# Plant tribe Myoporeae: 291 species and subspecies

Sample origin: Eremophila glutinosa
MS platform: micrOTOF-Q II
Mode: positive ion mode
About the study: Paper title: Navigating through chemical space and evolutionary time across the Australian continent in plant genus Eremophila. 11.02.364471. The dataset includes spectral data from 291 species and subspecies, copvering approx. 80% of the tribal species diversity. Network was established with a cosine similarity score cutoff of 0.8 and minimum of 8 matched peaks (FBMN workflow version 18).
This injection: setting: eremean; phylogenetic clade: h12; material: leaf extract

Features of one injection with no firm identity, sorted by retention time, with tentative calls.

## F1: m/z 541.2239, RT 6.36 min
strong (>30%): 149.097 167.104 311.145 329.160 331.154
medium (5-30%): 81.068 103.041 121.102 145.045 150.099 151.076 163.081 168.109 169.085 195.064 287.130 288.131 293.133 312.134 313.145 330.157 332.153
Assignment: Ion formula probably C26H37O12+. (p = 0.60)

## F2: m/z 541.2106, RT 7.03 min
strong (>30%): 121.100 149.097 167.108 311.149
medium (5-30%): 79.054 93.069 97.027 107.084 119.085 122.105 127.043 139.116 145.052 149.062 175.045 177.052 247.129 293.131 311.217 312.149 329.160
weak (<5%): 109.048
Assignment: Ion formula probably C22H37O15+. This ion alone may not settle the call. (p = 0.80)

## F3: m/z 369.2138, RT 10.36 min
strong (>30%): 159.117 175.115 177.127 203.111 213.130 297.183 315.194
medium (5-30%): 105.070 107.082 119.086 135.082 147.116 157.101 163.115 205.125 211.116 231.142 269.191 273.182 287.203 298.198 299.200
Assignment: Ion formula probably C19H35ClNaO3+. This spectrum alone may not be enough to confirm it. Much of the strong signal is not assigned to this ion.

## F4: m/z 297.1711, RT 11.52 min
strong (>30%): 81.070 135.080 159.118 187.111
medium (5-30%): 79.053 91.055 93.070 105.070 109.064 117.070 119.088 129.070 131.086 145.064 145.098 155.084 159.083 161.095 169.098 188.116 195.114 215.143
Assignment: Ion formula probably C16H25O5+. (p = 0.80)

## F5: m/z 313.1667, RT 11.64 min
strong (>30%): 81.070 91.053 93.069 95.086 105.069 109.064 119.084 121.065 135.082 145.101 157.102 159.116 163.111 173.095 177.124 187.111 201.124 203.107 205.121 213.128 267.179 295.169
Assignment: Ion formula probably C16H25O6+. (p = 0.54)

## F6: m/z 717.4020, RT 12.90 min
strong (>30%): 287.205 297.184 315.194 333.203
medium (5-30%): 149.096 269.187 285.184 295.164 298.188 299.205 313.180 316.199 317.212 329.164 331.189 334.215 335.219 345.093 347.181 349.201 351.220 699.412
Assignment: Ion formula probably C36H61O14+. This scan alone may not settle the call. (p = 0.71)

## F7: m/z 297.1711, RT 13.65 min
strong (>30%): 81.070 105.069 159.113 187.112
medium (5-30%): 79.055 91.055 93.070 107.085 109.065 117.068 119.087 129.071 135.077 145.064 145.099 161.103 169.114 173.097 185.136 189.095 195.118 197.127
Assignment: Ion formula probably C16H25O5+. (p = 0.79)

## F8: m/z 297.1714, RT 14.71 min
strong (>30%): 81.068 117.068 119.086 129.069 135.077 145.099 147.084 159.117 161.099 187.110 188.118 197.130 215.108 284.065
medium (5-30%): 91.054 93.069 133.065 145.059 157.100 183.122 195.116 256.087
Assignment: Ion formula probably C16H25O5+.
